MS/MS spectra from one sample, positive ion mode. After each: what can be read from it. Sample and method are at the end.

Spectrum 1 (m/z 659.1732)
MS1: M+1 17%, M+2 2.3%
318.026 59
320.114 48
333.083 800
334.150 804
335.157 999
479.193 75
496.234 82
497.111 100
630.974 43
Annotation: Tentative composition C28H33O18+. The selected precursor is its M+2 isotope peak. Observed at 1249 s. Collision energy 35.

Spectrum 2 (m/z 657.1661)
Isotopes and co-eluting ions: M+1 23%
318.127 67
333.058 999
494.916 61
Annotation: Likely Patuletin 3-gentiobioside, COc1c(O)cc2oc(-c3ccc(O)c(O)c3)c(OC3OC(COC4OC(CO)C(O)C(O)C4O)C(O)C(O)C3O)c(=O)c2c1O or a close isomer (C28H32O18, [M+H]+). Confidence 0.72. Observed at 1249 s. Collision energy 35.
Possible structures for C28H32O18 [M+H]+ (probability): Patuletin 3-gentiobioside, COc1c(O)cc2oc(-c3ccc(O)c(O)c3)c(OC3OC(COC4OC(CO)C(O)C(O)C4O)C(O)C(O)C3O)c(=O)c2c1O (38%); COc1cc2oc(-c3ccc(O)c(O)c3)c(OC3OC(CO)C(OC4OC(CO)C(O)C(O)C4O)C(O)C3O)c(=O)c2c(O)c1O (4%); none of these (58%)
Assigned peaks: m/z 333.058 C16H13O8+

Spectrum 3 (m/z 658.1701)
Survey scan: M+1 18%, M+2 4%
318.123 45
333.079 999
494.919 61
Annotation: Tentative composition C28H33O18+. The selected precursor is its M+1 isotope peak. Confidence 0.77. Observed at 1250 s. Collision energy 35.

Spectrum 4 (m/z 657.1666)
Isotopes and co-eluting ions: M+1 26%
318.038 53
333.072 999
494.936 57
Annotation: [M+H]+ of C28H32O18; a weak lead is Patuletin 3-gentiobioside, COc1c(O)cc2oc(-c3ccc(O)c(O)c3)c(OC3OC(COC4OC(CO)C(O)C(O)C4O)C(O)C(O)C3O)c(=O)c2c1O or something close to it. This scan alone may not settle the call. Confidence 0.67. Observed at 1251 s. Collision energy 35.
Possible structures for C28H32O18 [M+H]+ (probability): Patuletin 3-gentiobioside, COc1c(O)cc2oc(-c3ccc(O)c(O)c3)c(OC3OC(COC4OC(CO)C(O)C(O)C4O)C(O)C(O)C3O)c(=O)c2c1O (24%); none of these (76%)

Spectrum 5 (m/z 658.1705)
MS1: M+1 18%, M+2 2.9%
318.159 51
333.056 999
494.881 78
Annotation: Tentative composition C28H33O18+. The selected precursor is its M+1 isotope peak. Confidence 0.77. Observed at 1251 s. Collision energy 35.

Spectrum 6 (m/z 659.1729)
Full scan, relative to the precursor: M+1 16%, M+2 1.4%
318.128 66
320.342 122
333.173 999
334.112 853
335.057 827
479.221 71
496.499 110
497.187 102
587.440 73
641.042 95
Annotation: Tentative composition C28H33O18+. The selected precursor is its M+2 isotope peak. Confidence 0.67. Observed at 1252 s. Collision energy 35.

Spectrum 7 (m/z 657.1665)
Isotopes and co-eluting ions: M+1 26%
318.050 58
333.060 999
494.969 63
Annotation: Tentative composition C28H33O18+. Confidence 0.79. Observed at 1253 s. Collision energy 35.
Assigned peaks: m/z 333.060 C16H13O8+

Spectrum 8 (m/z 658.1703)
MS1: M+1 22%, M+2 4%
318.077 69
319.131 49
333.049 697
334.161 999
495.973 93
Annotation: Tentative composition C28H33O18+. The selected precursor is its M+1 isotope peak. Confidence 0.77. Observed at 1253 s. Collision energy 35.

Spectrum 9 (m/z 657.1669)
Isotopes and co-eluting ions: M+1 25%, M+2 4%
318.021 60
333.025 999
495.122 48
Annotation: Tentative composition C28H33O18+. This scan alone may not settle the call. Confidence 0.77. Observed at 1255 s. Collision energy 35.
Assigned peaks: m/z 333.025 C15H9O9+

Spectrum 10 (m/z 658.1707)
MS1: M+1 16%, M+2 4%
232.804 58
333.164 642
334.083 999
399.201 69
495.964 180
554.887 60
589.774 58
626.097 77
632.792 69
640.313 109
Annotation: Tentative composition C28H33O18+. The selected precursor is its M+1 isotope peak. Confidence 0.77. Observed at 1256 s. Collision energy 35.

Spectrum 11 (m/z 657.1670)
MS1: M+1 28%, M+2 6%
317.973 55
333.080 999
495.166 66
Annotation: Tentative composition C28H33O18+. This scan alone may not settle the call. Confidence 0.77. Observed at 1257 s. Collision energy 35.
Assigned peaks: m/z 333.080 C13H17O10+

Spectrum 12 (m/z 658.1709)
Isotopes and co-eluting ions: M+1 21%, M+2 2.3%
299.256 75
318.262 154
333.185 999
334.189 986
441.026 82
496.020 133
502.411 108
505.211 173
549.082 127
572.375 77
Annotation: Tentative composition C28H33O18+. The selected precursor is its M+1 isotope peak. Confidence 0.77. Observed at 1258 s. Collision energy 35.

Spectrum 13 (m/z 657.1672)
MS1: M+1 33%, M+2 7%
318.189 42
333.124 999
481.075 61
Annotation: Tentative composition C28H33O18+. This scan alone may not settle the call. Some main peaks are unassigned, so the spectrum may be mixed. Observed at 1260 s. Collision energy 35.

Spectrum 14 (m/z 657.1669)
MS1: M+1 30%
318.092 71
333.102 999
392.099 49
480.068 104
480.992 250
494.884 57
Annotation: Tentative composition C28H33O18+. This scan alone may not settle the call. Confidence 0.77. Observed at 1261 s. Collision energy 35.
Assigned peaks: m/z 333.102 C10H21O12+

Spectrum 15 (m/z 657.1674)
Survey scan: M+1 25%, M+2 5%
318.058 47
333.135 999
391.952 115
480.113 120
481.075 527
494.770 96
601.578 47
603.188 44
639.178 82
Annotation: Tentative composition C28H33O18+. This scan alone may not settle the call. Confidence 0.77. Observed at 1264 s. Collision energy 35.
Assigned peaks: m/z 333.135 C18H21O6+

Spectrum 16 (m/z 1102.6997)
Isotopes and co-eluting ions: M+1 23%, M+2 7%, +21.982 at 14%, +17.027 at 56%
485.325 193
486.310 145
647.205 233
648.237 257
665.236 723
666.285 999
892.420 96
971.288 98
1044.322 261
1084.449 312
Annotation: [M+H]+ of C60H92N8O11; a weak lead is Aureobasidin A, CCC(C)C1NC(=O)C2CCCN2C(=O)C(Cc2ccccc2)N(C)C(=O)C(Cc2ccccc2)NC(=O)C(C(C)C)N(C)C(=O)C(C(C)CC)OC(=O)C(C(C)(C)O)N(C)C(=O)C(CC(C)C)NC(=O)C(C(C)C)N(C)C1=O or something close to it. The selected precursor is its M+1 isotope peak. Confidence 0.52. Observed at 1274 s. Collision energy 35.

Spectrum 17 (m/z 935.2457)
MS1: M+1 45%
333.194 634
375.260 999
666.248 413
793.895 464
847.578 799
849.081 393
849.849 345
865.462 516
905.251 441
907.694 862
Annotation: Tentative composition C42H47O24+. This scan alone may not settle the call. Some main peaks are unassigned, so the spectrum may be mixed. Observed at 1279 s. Collision energy 35.

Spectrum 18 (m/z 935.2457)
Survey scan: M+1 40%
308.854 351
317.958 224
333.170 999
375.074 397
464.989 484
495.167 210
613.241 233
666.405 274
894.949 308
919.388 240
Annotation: Tentative composition C42H47O24+. This scan alone may not settle the call. Confidence 0.74. Observed at 1280 s. Collision energy 35.
Assigned peaks: m/z 333.170 C19H25O5+; m/z 613.241 C36H37O9+

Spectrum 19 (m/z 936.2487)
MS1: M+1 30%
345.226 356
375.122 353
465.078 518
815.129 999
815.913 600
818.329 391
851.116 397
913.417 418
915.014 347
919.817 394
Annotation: Tentative composition C42H47O24+. The selected precursor is its M+1 isotope peak. Observed at 1281 s. Collision energy 35.

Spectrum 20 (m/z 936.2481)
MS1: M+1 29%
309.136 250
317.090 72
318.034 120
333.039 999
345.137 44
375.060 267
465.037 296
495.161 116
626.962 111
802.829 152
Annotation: Tentative composition C42H47O24+. The selected precursor is its M+1 isotope peak. Confidence 0.74. Observed at 1283 s. Collision energy 35.

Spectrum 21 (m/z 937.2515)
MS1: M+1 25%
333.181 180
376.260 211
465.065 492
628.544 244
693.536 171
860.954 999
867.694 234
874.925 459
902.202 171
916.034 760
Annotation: Tentative composition C42H47O24+. The selected precursor is its M+2 isotope peak. Observed at 1283 s. Collision energy 35.

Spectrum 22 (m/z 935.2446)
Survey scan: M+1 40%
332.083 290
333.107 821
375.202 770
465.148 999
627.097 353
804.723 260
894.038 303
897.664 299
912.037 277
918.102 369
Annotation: Tentative composition C42H47O24+. This scan alone may not settle the call. Some main peaks are unassigned, so the spectrum may be mixed. Observed at 1284 s. Collision energy 35.

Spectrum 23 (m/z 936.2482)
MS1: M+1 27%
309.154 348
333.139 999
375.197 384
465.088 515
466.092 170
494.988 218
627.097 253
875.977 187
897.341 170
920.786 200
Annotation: Tentative composition C42H47O24+. The selected precursor is its M+1 isotope peak. Confidence 0.74. Observed at 1285 s. Collision energy 35.

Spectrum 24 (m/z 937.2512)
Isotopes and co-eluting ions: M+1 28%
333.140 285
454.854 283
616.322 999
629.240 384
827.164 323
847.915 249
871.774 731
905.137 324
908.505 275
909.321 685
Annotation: Tentative composition C42H47O24+. The selected precursor is its M+2 isotope peak. Observed at 1285 s. Collision energy 35.

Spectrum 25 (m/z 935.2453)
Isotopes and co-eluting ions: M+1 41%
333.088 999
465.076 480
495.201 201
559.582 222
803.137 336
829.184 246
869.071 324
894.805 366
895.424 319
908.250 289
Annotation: Tentative composition C42H47O24+. This scan alone may not settle the call. Some main peaks are unassigned, so the spectrum may be mixed. Observed at 1286 s. Collision energy 35.

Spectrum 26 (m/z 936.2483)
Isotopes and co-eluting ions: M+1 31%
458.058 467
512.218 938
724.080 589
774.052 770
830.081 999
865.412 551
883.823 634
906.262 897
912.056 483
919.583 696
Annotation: Tentative composition C42H47O24+. The selected precursor is its M+1 isotope peak. Observed at 1287 s. Collision energy 35.

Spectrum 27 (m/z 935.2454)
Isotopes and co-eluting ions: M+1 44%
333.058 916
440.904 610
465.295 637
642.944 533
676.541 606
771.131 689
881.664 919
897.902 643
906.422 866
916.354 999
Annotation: Tentative composition C42H47O24+. This scan alone may not settle the call. Some main peaks are unassigned, so the spectrum may be mixed. Observed at 1288 s. Collision energy 35.

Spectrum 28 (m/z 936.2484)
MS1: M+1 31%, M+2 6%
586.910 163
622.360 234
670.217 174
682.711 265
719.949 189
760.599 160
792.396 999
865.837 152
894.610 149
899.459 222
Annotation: Tentative composition C42H47O24+. The selected precursor is its M+1 isotope peak. Observed at 1289 s. Collision energy 35.

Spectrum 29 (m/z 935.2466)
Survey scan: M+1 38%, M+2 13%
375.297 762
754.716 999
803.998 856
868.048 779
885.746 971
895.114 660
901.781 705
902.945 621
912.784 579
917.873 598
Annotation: Tentative composition C42H47O24+. This scan alone may not settle the call. Some main peaks are unassigned, so the spectrum may be mixed. Observed at 1291 s. Collision energy 35.

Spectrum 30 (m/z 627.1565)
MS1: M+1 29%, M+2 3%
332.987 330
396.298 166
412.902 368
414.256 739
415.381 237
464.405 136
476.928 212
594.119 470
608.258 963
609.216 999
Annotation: Tentative composition C27H31O17+. Some main peaks are unassigned, so the spectrum may be mixed. Observed at 1305 s. Collision energy 35.

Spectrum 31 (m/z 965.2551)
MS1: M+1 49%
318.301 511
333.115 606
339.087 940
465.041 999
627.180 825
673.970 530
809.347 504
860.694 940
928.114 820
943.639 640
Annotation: Tentative composition C43H49O25+. This scan alone may not settle the call. Some main peaks are unassigned, so the spectrum may be mixed. Observed at 1310 s. Collision energy 35.

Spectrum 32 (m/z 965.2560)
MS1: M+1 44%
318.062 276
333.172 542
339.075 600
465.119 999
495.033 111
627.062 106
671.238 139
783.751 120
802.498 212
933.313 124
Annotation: Tentative composition C43H49O25+. This scan alone may not settle the call. Confidence 0.72. Observed at 1311 s. Collision energy 35.
Possible structures for C43H48O25 [M+H]+ (probability): COc1cc(C=CC(=O)OC2C(OCC3OC(Oc4c(-c5ccc(O)c(O)c5)oc5cc(O)c(OC)c(O)c5c4=O)C(OC4OCC(O)(CO)C4O)C(O)C3O)OC(CO)C(O)C2O)ccc1O (12%); none of these (88%)
Assigned peaks: m/z 333.172 C19H25O5+; m/z 339.075 C8H19O14+; m/z 465.119 C25H21O9+

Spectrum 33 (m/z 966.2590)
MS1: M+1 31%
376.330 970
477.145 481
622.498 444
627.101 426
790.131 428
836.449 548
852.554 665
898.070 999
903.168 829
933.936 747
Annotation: Tentative composition C43H49O25+. The selected precursor is its M+1 isotope peak. Observed at 1311 s. Collision energy 35.

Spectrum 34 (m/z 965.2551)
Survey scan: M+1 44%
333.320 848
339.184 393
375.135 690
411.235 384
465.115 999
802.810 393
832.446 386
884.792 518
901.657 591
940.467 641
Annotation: Tentative composition C43H49O25+. This scan alone may not settle the call. Some main peaks are unassigned, so the spectrum may be mixed. Observed at 1313 s. Collision energy 35.

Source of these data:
Organism listed for the study: Spinacia oleracea
Instrument: LTQ-FT (Thermo Fisher Scientific)
Run details: cultivar: Nihon; tissue: leaf; treatment: no film; organism: Spinacia oleracea
